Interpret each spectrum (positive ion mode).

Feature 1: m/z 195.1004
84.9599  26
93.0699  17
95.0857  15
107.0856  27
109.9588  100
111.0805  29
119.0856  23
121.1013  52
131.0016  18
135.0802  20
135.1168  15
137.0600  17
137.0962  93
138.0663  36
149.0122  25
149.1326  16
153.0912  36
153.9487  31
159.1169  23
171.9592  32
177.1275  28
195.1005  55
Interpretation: Mass differences fit C2H2O to 153.0912, C2H4O2 to 135.0802, C2H2O3 to 121.1013. By mass alone: 153.0912 C9H13O2+, 138.0663 C6H8N3O+, 137.0962 C9H13O+, 137.0600 C8H9O2+, 135.1168 C10H15+, 135.0802 C9H11O+, 121.1013 C9H13+, 119.0856 C9H11+, 111.0805 C7H11O+, 107.0856 C8H11+, 95.0857 C7H11+, 93.0699 C7H9+.

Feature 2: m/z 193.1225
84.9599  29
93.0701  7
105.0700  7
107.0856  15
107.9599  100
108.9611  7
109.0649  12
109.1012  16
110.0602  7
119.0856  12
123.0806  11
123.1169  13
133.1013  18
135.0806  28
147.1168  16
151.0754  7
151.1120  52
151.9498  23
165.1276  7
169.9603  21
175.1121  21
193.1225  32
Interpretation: Ion formula C12H17O2+; adduct and structure open. (p = 1.00).
Peak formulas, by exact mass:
93.0701 C7H9+
105.0700 C8H9+ (loss of C4H8O2)
107.0856 C8H11+ (loss of C4H6O2)
109.0649 C7H9O+ (loss of C5H8O)
109.1012 C8H13+ (loss of C4H4O2)
119.0856 C9H11+ (loss of C3H6O2)
123.0806 C8H11O+ (loss of C4H6O)
123.1169 C9H15+ (loss of C3H2O2)
133.1013 C10H13+ (loss of C2H4O2)
135.0806 C9H11O+ (loss of C3H6O)
147.1168 C11H15+ (loss of CH2O2)
151.0754 C9H11O2+ (loss of C3H6)
151.1120 C10H15O+ (loss of C2H2O)
165.1276 C11H17O+ (loss of CO)
175.1121 C12H15O+ (loss of H2O)
193.1225 C12H17O2+ (precursor)

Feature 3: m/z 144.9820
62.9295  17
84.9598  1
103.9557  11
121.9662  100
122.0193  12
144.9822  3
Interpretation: Likely inorganic or metal-containing ion. (p = 0.80).

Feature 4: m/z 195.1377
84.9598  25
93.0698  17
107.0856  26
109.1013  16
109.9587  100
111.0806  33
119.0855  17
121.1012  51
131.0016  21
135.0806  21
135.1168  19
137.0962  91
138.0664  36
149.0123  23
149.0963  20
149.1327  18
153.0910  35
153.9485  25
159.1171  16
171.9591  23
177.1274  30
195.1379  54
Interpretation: Likely formula C12H18O2 ([M+H]+, ion C12H19O2+). (p = 0.81).
Peak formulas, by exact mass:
93.0698 C7H9+
107.0856 C8H11+ (loss of C4H8O2)
109.1013 C8H13+ (loss of C4H6O2)
111.0806 C7H11O+ (loss of C5H8O)
119.0855 C9H11+ (loss of C3H8O2)
121.1012 C9H13+ (loss of C3H6O2)
135.0806 C9H11O+ (loss of C3H8O)
135.1168 C10H15+ (loss of C2H4O2)
137.0962 C9H13O+ (loss of C3H6O)
149.0963 C10H13O+ (loss of C2H6O)
149.1327 C11H17+ (loss of CH2O2)
153.0910 C9H13O2+ (loss of C3H6)
159.1171 C12H15+ (loss of 2 H2O)
177.1274 C12H17O+ (loss of H2O)
195.1379 C12H19O2+ (precursor)

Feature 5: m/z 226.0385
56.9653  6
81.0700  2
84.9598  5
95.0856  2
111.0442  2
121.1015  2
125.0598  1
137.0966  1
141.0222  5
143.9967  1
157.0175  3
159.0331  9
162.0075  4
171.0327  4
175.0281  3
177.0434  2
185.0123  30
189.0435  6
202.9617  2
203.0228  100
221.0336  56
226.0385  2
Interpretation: Likely metal adduct ion. (p = 0.76).

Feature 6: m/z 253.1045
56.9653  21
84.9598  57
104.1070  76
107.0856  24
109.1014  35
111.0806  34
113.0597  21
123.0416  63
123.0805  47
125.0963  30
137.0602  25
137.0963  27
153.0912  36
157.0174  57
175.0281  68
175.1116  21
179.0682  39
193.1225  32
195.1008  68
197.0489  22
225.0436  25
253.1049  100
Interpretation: Ion formula probably C11H18NaO5+. The call may need more than this one scan. (p = 0.68).
Peak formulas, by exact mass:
107.0856 C8H11+
109.1014 C8H13+
111.0806 C7H11O+
113.0597 C6H9O2+
123.0416 C5H8NaO2+
123.0805 C8H11O+
125.0963 C8H13O+
137.0602 C8H9O2+
137.0963 C9H13O+
153.0912 C9H13O2+
179.0682 C8H12NaO3+ (loss of C3H6O2)
195.1008 C11H15O3+ (loss of H3NaO2)
253.1049 C11H18NaO5+ (precursor)

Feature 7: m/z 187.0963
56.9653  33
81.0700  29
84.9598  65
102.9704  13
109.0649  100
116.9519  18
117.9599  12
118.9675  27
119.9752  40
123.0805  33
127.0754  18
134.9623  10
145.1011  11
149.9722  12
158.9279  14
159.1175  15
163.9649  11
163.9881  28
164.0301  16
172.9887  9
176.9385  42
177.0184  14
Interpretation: Likely formula C9H14O4 ([M+H]+, ion C9H15O4+). Much of the strong signal is not assigned to this ion.

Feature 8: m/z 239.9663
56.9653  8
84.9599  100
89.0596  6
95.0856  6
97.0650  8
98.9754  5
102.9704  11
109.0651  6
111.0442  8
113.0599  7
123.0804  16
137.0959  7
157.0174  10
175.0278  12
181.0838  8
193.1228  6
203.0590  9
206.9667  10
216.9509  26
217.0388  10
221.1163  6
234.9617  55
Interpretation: Not annotated.

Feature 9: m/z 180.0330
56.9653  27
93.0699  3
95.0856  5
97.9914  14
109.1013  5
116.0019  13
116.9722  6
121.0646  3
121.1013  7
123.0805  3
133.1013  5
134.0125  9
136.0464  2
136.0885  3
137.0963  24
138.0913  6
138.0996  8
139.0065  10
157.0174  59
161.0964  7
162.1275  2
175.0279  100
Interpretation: Reads as calcium adduct ion (CaC7H10NO2+). (p = 0.60).

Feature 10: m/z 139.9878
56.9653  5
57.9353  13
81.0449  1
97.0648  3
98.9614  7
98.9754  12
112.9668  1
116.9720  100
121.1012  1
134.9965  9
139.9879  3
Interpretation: Likely inorganic or metal-containing ion. (p = 0.80).

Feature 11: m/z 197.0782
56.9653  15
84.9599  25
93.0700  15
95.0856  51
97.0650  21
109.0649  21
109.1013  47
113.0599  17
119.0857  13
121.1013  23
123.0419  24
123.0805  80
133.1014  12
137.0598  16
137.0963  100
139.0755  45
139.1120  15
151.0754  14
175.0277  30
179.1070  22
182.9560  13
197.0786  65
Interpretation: Ion formula probably C8H14NaO4+. The call may need more than this one scan. (p = 0.73).
Peak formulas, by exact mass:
93.0700 C7H9+
95.0856 C7H11+
97.0650 C6H9O+
109.0649 C7H9O+ (loss of CH5NaO3)
113.0599 C6H9O2+ (loss of C2H5NaO2)
123.0419 C5H8NaO2+ (loss of C3H6O2)
123.0805 C8H11O+ (loss of H3NaO3)
137.0598 C8H9O2+ (loss of H5NaO2)
139.0755 C8H11O2+ (loss of H3NaO2)
197.0786 C8H14NaO4+ (precursor)

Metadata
Instrument: Q Exactive
Study design: A test dataset for a workflow that adds chemical standards to the GNPS spectral library. Runs are MS/MS acquisitions of standards in a multiwell plate, with no experimental groups to compare.
Preparation in this study: Chemical standards in a well plate, analysed on a Q Exactive in positive mode.
Method: Q Exactive, positive mode
Run type: standard
Study: MSMS-Chooser - GNPS00001
Accession: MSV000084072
